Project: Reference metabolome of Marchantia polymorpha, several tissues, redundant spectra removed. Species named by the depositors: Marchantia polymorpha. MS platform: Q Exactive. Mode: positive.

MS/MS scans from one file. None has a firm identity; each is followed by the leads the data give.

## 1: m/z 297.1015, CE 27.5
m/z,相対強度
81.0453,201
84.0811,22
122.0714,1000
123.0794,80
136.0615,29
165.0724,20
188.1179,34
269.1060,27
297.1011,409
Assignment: Ion formula probably C12H17N4O3S+. Estimated probability 0.78.
Annotated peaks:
  81.0453 C4H5N2+
  122.0714 C6H8N3+ loss of C6H9NO3S
  297.1011 precursor

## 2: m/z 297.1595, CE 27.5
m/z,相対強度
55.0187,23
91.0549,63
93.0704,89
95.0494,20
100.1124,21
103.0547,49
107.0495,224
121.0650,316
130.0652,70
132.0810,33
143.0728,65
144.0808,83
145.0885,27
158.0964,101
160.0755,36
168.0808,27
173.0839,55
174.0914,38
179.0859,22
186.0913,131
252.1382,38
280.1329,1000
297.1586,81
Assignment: Ion C18H21N2O2+, likely [M+H]+ of C18H20N2O2; structure open.

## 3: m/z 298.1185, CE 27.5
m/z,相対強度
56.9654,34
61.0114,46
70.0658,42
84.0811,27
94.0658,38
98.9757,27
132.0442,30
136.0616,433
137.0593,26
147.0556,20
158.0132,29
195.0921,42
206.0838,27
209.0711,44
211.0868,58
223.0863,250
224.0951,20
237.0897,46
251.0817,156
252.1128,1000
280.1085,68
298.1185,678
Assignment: Ion C16H16N3O3+, likely [M+H]+ of C16H15N3O3; structure open.

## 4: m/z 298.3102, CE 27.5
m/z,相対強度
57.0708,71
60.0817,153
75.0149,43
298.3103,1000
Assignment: Ion formula C19H40NO+; adduct and structure open. Estimated probability 1.00.
Annotated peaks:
  57.0708 C4H9+
  60.0817 C3H10N+
  298.3103 precursor
Possible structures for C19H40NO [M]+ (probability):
  (13,13-dimethyl-12-oxotetradecyl)-trimethylazanium, CC(C)(C)C(=O)CCCCCCCCCCC[N+](C)(C)C, p=0.24
  trimethyl(5-oxohexadecyl)azanium, CCCCCCCCCCCC(=O)CCCC[N+](C)(C)C, p=0.04
  trimethyl(8-oxohexadecyl)azanium, CCCCCCCCC(=O)CCCCCCC[N+](C)(C)C, p=0.04
  something else, p=0.68

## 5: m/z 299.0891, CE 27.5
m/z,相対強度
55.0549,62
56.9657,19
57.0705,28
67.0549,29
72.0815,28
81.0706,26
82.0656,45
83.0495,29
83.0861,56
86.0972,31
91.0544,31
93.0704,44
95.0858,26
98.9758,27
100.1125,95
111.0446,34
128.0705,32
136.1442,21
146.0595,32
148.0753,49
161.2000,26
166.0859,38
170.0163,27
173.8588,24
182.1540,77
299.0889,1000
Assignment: Low-mass fragments fit 128.0705 C6H10NO2+, 111.0446 C6H7O2+, 100.1125 C6H14N+, 95.0858 C7H11+, 93.0704 C7H9+, 91.0544 C7H7+, 86.0972 C5H12N+, 83.0861 C6H11+, 83.0495 C5H7O+, 82.0656 C5H8N+, 81.0706 C6H9+, 67.0549 C5H7+, 57.0705 C4H9+.

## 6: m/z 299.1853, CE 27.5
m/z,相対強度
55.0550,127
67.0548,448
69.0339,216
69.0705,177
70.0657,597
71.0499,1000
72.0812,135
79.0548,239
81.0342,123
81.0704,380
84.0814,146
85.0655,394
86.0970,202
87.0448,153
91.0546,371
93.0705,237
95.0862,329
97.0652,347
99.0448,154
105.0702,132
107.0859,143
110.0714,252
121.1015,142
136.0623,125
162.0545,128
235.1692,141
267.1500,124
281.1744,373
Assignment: Precursor loses H2O to 281.1744, CH2O2 + H2O to 235.1692. Low-mass fragments fit 121.1015 C9H13+, 110.0714 C5H8N3+, 107.0859 C8H11+, 105.0702 C8H9+, 99.0448 C5H7O2+, 97.0652 C6H9O+, 95.0862 C7H11+, 93.0705 C7H9+, 91.0546 C7H7+, 87.0448 C4H7O2+, 86.0970 C5H12N+, 85.0655 C5H9O+, 84.0814 C5H10N+, 81.0704 C6H9+, 81.0342 C5H5O+, 79.0548 C6H7+, 72.0812 C4H10N+, 71.0499 C4H7O+, 70.0657 C4H8N+, 69.0705 C5H9+, 69.0339 C4H5O+, 67.0548 C5H7+.

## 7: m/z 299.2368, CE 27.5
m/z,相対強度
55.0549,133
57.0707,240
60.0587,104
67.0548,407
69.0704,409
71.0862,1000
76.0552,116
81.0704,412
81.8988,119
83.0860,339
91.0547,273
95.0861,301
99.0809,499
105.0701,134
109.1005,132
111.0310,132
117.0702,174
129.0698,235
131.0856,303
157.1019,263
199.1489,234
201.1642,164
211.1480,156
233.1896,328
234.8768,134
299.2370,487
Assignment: Ion formula probably C21H31O+. Estimated probability 0.80.
Annotated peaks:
  55.0549 C4H7+
  57.0707 C4H9+
  67.0548 C5H7+
  69.0704 C5H9+
  71.0862 C5H11+
  81.0704 C6H9+
  83.0860 C6H11+
  91.0547 C7H7+
  95.0861 C7H11+
  99.0809 C6H11O+
  105.0701 C8H9+ loss of C13H22O
  109.1005 C8H13+ loss of C13H18O
  117.0702 C9H9+ loss of C12H22O
  129.0698 C10H9+ loss of C11H22O
  131.0856 C10H11+ loss of C11H20O
  157.1019 C12H13+ loss of C9H18O
  199.1489 C15H19+ loss of C6H12O
  201.1642 C15H21+ loss of C6H10O
  211.1480 C16H19+ loss of C5H12O
  233.1896 C16H25O+ loss of C5H6
  299.2370 precursor

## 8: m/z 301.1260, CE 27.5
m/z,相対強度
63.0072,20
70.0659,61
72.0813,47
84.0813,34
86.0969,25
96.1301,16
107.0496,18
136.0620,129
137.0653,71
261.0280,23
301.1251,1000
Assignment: Low-mass fragments fit 136.0620 C5H6N5+, 107.0496 C7H7O+, 86.0969 C5H12N+, 84.0813 C5H10N+, 72.0813 C4H10N+.

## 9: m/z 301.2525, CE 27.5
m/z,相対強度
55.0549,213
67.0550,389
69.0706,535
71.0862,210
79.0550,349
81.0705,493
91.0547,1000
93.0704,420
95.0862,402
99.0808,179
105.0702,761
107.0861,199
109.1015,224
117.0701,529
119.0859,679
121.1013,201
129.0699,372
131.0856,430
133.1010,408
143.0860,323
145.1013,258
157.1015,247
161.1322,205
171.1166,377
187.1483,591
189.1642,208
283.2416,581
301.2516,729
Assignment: Ranked ion formulas (unconfirmed): C21H33O+ (71% of fragment height). Assuming C21H33O+: fragments: 189.1642 C14H21+, 187.1483 C14H19+, 171.1166 C13H15+, 161.1322 C12H17+, 157.1015 C12H13+, 145.1013 C11H13+, 143.0860 C11H11+, 133.1010 C10H13+, 131.0856 C10H11+, 129.0699 C10H9+, 121.1013 C9H13+, 119.0859 C9H11+, 117.0701 C9H9+, 109.1015 C8H13+, 107.0861 C8H11+, 105.0702 C8H9+, 99.0808 C6H11O+, 95.0862 C7H11+, 93.0704 C7H9+, 91.0547 C7H7+, 81.0705 C6H9+, 79.0550 C6H7+, 71.0862 C5H11+, 69.0706 C5H9+, 67.0550 C5H7+, 55.0549 C4H7+. Precursor loses H2O to 283.2416.

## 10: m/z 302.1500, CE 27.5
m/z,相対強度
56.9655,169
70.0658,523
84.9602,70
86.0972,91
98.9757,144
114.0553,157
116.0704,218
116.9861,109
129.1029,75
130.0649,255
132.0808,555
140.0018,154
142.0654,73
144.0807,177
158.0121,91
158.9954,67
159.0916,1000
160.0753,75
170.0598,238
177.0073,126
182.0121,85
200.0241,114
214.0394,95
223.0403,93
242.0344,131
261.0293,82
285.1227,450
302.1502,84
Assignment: Likely trp-pro, NC(Cc1c[nH]c2ccccc12)C(=O)N1CCCC1C(=O)O or a close isomer (C16H19N3O3, [M+H]+). Likely class: Carboxylic acids and derivatives. Estimated probability 0.76.
Annotated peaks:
  70.0658 C4H8N+
  86.0972 C5H12N+
  114.0553 C5H8NO2+ loss of C11H12N2O
  116.0704 C5H10NO2+ loss of C11H10N2O
  129.1029 C6H13N2O+ loss of C10H7NO2
  130.0649 C9H8N+ loss of C7H12N2O3
  132.0808 C9H10N+ loss of C7H10N2O3
  142.0654 C10H8N+ loss of C6H12N2O3
  144.0807 C10H10N+ loss of C6H10N2O3
  159.0916 C10H11N2+ loss of C6H9NO3
  160.0753 C10H10NO+ loss of C6H10N2O2
  170.0598 C11H8NO+ loss of C5H12N2O2
  302.1502 precursor
Possible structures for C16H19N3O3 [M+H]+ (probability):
  trp-pro, NC(Cc1c[nH]c2ccccc12)C(=O)N1CCCC1C(=O)O, p=0.76
  something else, p=0.24

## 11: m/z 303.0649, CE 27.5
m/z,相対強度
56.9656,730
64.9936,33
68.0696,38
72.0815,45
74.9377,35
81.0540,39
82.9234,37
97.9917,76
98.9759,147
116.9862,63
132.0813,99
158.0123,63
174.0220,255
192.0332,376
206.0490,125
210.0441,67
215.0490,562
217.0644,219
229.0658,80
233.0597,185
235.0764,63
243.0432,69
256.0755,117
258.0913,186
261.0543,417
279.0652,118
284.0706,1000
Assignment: Reads as calcium adduct ion (CaC13H15N2O4+). Estimated probability 0.72.

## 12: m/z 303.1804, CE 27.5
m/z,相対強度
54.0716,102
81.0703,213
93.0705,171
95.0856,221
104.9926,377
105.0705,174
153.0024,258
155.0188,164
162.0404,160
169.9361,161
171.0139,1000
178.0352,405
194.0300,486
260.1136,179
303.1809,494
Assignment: Low-mass fragments fit 95.0856 C7H11+, 93.0705 C7H9+, 81.0703 C6H9+.

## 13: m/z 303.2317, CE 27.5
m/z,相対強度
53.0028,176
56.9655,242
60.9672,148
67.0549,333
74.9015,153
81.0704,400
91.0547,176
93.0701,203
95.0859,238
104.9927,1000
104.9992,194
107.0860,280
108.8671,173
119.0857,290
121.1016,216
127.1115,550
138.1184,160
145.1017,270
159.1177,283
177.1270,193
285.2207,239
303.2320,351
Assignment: Ion formula C20H31O2+; adduct and structure open. Estimated probability 1.00.
Annotated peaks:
  53.0028 C3HO+
  67.0549 C5H7+
  81.0704 C6H9+
  91.0547 C7H7+
  93.0701 C7H9+
  95.0859 C7H11+
  107.0860 C8H11+ loss of C12H20O2
  119.0857 C9H11+ loss of C11H20O2
  121.1016 C9H13+ loss of C11H18O2
  127.1115 C8H15O+ loss of C12H16O
  145.1017 C11H13+ loss of C9H18O2
  159.1177 C12H15+ loss of C8H16O2
  177.1270 C12H17O+ loss of C8H14O
  303.2320 precursor
Possible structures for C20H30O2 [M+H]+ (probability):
  Mibolerone, CC1CC2=CC(=O)CCC2C2CCC3(C)C(CCC3(C)O)C12, p=0.29
  Methyl-1-testosterone, CC12C=CC(=O)CC1CCC1C2CCC2(C)C1CCC2(C)O, p=0.04
  Metenolone, CC1=CC(=O)CC2CCC3C4CCC(O)C4(C)CCC3C12C, p=0.04
  something else, p=0.63

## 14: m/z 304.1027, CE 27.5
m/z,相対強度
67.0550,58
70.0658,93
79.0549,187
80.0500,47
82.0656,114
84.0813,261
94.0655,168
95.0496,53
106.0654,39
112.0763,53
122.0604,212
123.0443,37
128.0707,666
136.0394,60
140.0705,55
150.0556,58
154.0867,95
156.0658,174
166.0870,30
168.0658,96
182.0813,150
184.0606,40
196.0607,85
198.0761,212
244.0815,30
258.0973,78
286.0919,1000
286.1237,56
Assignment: Ion C12H18NO8+, likely [M+H]+ of C12H17NO8; structure open. Estimated probability 0.84.
Annotated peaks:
  67.0550 C5H7+
  70.0658 C4H8N+
  79.0549 C6H7+
  80.0500 C5H6N+
  82.0656 C5H8N+
  84.0813 C5H10N+
  94.0655 C6H8N+
  95.0496 C6H7O+
  112.0763 C6H10NO+ loss of C6H8O7
  122.0604 C7H8NO+ loss of C5H10O7
  128.0707 C6H10NO2+ loss of C6H8O6
  136.0394 C7H6NO2+ loss of C5H12O6
  140.0705 C7H10NO2+ loss of C5H8O6
  150.0556 C8H8NO2+ loss of C4H10O6
  154.0867 C8H12NO2+ loss of C4H6O6
  156.0658 C7H10NO3+ loss of C5H8O5
  168.0658 C8H10NO3+ loss of C4H8O5
  182.0813 C9H12NO3+ loss of C3H6O5
  184.0606 C8H10NO4+ loss of C4H8O4
  196.0607 C9H10NO4+ loss of C3H8O4
  198.0761 C9H12NO4+ loss of C3H6O4
  258.0973 C11H16NO6+ loss of CH2O2
  286.0919 C12H16NO7+ loss of H2O

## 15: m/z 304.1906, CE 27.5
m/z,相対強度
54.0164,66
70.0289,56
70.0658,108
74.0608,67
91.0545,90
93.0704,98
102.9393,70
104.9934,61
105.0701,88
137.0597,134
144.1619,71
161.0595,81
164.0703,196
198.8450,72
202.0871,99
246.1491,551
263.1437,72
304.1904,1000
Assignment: Ion formula probably C18H26NO3+. Estimated probability 0.81.
Annotated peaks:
  70.0289 C3H4NO+
  70.0658 C4H8N+
  74.0608 C3H8NO+
  91.0545 C7H7+
  93.0704 C7H9+
  105.0701 C8H9+ loss of C10H17NO3
  137.0597 C8H9O2+ loss of C10H17NO
  161.0595 C10H9O2+ loss of C8H17NO
  164.0703 C9H10NO2+ loss of C9H16O
  202.0871 C12H12NO2+ loss of C6H14O
  246.1491 C15H20NO2+ loss of C3H6O
  304.1904 precursor
